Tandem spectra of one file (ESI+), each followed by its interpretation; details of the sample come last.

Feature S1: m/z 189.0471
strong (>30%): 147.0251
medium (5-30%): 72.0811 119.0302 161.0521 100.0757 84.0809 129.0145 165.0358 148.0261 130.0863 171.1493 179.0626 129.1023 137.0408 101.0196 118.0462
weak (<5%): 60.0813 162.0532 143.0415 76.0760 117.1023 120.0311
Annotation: Losses from the precursor: CO to 161.0521. Eluted at 17 s.

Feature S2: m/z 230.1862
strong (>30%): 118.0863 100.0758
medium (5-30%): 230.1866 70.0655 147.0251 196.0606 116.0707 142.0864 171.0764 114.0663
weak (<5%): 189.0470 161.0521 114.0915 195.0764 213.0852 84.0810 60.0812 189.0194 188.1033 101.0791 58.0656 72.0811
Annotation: Tentative composition C11H24N3O2+. Eluted at 18 s.
Annotated peaks: 70.0655 = C4H8N+; 100.0758 = C5H10NO+; 114.0663 = C4H8N3O+; 114.0915 = C6H12NO+; 116.0707 = C5H10NO2+; 118.0863 = C5H12NO2+; 142.0864 = C7H12NO2+; 230.1866 = C11H24N3O2+ precursor

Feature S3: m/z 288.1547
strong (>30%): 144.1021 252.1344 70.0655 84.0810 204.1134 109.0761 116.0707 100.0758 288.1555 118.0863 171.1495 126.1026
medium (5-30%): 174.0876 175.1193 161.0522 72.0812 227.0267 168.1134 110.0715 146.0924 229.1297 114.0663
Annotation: Tentative composition C12H22N3O5+. Eluted at 19 s.
Annotated peaks: 70.0655 = C4H8N+; 72.0812 = C4H10N+; 84.0810 = C5H10N+; 100.0758 = C5H10NO+; 109.0761 = C6H9N2+; 110.0715 = C5H8N3+; 114.0663 = C4H8N3O+; 116.0707 = C5H10NO2+; 118.0863 = C5H12NO2+; 126.1026 = C6H12N3+; 144.1021 = C7H14NO2+; 146.0924 = C5H12N3O2+; 168.1134 = C8H14N3O+; 171.1495 = C9H19N2O+; 174.0876 = C6H12N3O3+; 204.1134 = C11H14N3O+; 252.1344 = C12H18N3O3+; 288.1555 = C12H22N3O5+ precursor

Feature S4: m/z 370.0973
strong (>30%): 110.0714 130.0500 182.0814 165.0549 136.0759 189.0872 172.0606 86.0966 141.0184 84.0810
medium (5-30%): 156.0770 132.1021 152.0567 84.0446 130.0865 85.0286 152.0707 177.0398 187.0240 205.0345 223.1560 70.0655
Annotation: Low-mass fragments fit 130.0500 C5H8NO3+, 86.0966 C5H12N+, 85.0286 C4H5O2+, 84.0810 C5H10N+, 84.0446 C4H6NO+, 70.0655 C4H8N+. Eluted at 22 s.

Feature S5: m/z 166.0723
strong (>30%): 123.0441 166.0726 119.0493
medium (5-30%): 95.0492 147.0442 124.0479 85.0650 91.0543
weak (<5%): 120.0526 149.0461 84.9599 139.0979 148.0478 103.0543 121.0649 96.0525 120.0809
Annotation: Tentative composition C6H8N5O+. Eluted at 23 s.

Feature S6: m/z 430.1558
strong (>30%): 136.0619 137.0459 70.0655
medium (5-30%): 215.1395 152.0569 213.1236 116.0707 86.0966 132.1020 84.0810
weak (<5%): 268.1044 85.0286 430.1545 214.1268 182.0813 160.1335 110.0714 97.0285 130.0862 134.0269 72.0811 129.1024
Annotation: Likely formula C16H23N5O9 ([M+H]+, ion C16H24N5O9+). Eluted at 25 s.
Possible structures for C16H23N5O9 [M+H]+ (probability): Nc1ncnc2c1ncn2C1OC(CO)C(OC2OC(CO)C(O)C(O)C2O)C1O 9%; Nc1ncnc2c1ncn2C1OC(COC2OC(CO)C(O)C(O)C2O)C(O)C1O (in silico) 4%; something else 87%
Annotated peaks: 70.0655 = C4H8N+; 84.0810 = C5H10N+; 85.0286 = C4H5O2+; 86.0966 = C5H12N+; 116.0707 = C5H10NO2+; 132.1020 = C6H14NO2+; 136.0619 = C5H6N5+; 137.0459 = C5H5N4O+; 152.0569 = C5H6N5O+; 213.1236 = C10H17N2O3+; 215.1395 = C10H19N2O3+; 268.1044 = C10H14N5O4+; 430.1545 = C16H24N5O9+ precursor

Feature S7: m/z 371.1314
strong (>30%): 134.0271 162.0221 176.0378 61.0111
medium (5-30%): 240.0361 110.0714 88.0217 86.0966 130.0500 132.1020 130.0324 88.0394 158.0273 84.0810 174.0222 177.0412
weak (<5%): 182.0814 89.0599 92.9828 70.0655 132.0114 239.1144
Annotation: Low-mass fragments fit 130.0500 C5H8NO3+, 88.0394 C3H6NO2+, 86.0966 C5H12N+, 84.0810 C5H10N+. Eluted at 26 s.

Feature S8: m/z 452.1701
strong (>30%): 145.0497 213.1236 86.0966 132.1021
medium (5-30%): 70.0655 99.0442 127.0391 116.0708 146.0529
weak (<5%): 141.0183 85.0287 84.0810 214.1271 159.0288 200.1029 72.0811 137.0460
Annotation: Low-mass fragments fit 116.0708 C5H10NO2+, 86.0966 C5H12N+, 70.0655 C4H8N+. Tentative formulas, best first: C17H30N3O9S+ (score 0.20, explains 89%). Eluted at 26 s.

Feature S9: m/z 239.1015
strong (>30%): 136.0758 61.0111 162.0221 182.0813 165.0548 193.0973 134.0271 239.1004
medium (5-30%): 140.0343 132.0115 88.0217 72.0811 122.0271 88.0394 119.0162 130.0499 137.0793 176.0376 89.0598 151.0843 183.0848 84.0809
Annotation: Tentatively Gly-Tyr, NCC(=O)NC(Cc1ccc(O)cc1)C(=O)O or a related isomer (C11H14N2O4, [M+H]+). Class: Carboxylic acids and derivatives. Eluted at 28 s.
Possible structures for C11H14N2O4 [M+H]+ (probability): Gly-Tyr, NCC(=O)NC(Cc1ccc(O)cc1)C(=O)O 56%; NCC(=O)NC(Cc1cccc(O)c1)C(=O)O (in silico) 3%; something else 41%
Annotated peaks: 72.0811 = C4H10N+; 84.0809 = C5H10N+; 88.0394 = C3H6NO2+; 89.0598 = C4H9O2+; 130.0499 = C5H8NO3+; 136.0758 = C8H10NO+; 140.0343 = C6H6NO3+; 165.0548 = C9H9O3+; 182.0813 = C9H12NO3+; 193.0973 = C10H13N2O2+; 239.1004 = C11H15N2O4+ precursor

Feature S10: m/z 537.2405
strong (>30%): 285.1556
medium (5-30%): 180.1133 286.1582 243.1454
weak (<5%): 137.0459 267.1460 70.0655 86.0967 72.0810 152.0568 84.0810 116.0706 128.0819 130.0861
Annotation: Tentative formulas, best first: C21H37N4O12+ (score 0.13, explains 96%). Eluted at 28 s.

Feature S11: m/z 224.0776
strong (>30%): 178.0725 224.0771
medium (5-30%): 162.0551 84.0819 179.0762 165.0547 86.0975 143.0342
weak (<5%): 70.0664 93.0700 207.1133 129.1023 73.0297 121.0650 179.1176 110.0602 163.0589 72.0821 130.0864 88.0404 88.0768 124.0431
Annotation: Composition C7H14NO7+; not identified further. Possibly formed in the source. Eluted at 29 s.

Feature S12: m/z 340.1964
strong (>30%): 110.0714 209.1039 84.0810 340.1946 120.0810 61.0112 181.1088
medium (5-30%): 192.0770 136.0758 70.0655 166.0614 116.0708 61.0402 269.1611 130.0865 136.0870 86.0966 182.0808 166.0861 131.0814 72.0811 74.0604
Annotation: Likely formula C15H25N5O4 ([M+H]+, ion C15H26N5O4+). Eluted at 31 s.
Possible structures for C15H25N5O4 [M+H]+ (probability): CCC(C)C(NC(=O)C(Cc1cnc[nH]1)NC(=O)C(C)N)C(=O)O 9%; CC(C)CC(NC(=O)C(Cc1cnc[nH]1)NC(=O)C(C)N)C(=O)O 4%; something else 87%
Annotated peaks: 70.0655 = C4H8N+; 72.0811 = C4H10N+; 74.0604 = C3H8NO+; 84.0810 = C5H10N+; 86.0966 = C5H12N+; 110.0714 = C5H8N3+; 116.0708 = C5H10NO2+; 120.0810 = C8H10N+; 130.0865 = C6H12NO2+; 131.0814 = C5H11N2O2+; 136.0758 = C8H10NO+; 136.0870 = C7H10N3+; 166.0614 = C7H8N3O2+; 166.0861 = C9H12NO2+; 181.1088 = C8H13N4O+; 182.0808 = C9H12NO3+; 192.0770 = C9H10N3O2+; 209.1039 = C9H13N4O2+; 269.1611 = C12H21N4O3+; 340.1946 = C15H26N5O4+ precursor

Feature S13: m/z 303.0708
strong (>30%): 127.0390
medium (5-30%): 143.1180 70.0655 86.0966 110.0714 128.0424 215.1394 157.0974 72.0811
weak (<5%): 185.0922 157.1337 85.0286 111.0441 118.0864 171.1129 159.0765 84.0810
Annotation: Losses from the precursor: C6H8O6 to 127.0390. Low-mass fragments fit 86.0966 C5H12N+, 72.0811 C4H10N+, 70.0655 C4H8N+. Eluted at 31 s.

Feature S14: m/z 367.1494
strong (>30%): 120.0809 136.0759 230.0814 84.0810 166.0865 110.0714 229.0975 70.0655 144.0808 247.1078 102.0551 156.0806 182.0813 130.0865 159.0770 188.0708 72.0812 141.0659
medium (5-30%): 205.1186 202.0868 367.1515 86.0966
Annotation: Low-mass fragments fit 156.0806 C11H10N+, 144.0808 C10H10N+, 141.0659 C6H9N2O2+, 130.0865 C6H12NO2+, 120.0809 C8H10N+, 102.0551 C4H8NO2+, 86.0966 C5H12N+, 84.0810 C5H10N+, 72.0812 C4H10N+, 70.0655 C4H8N+. Tentative formulas, best first: C17H23N2O7+ (score 0.40, explains 95%). Eluted at 32 s.

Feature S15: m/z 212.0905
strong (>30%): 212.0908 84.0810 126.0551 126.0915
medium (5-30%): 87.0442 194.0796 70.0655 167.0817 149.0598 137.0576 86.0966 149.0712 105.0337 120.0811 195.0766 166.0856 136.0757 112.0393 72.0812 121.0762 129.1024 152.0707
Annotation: Likely formula C10H13NO4 ([M+H]+, ion C10H14NO4+). Eluted at 32 s.
Annotated peaks: 70.0655 = C4H8N+; 72.0812 = C4H10N+; 84.0810 = C5H10N+; 87.0442 = C4H7O2+; 105.0337 = C7H5O+; 112.0393 = C5H6NO2+; 120.0811 = C8H10N+; 126.0551 = C6H8NO2+; 126.0915 = C7H12NO+; 136.0757 = C8H10NO+; 149.0598 = C9H9O2+; 152.0707 = C8H10NO2+; 166.0856 = C9H12NO2+; 212.0908 = C10H14NO4+ precursor

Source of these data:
Sample origin: Mus musculus
Instrument: QExactive
Study design: Male DBA/2J mice were treated chronically with paroxetine, an SSRI antidepressant, or vehicle for two weeks. Fecal pellets were collected after 1 and 2 weeks to test how the drug changes the fecal metabolome, especially bile acids.
Preparation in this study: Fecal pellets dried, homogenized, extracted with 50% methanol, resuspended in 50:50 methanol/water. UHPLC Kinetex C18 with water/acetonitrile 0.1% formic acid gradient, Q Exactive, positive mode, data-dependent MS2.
Time: 1 week
Strain: DBA/2J
Material: feces
Study: Mouse Paroxetine administration
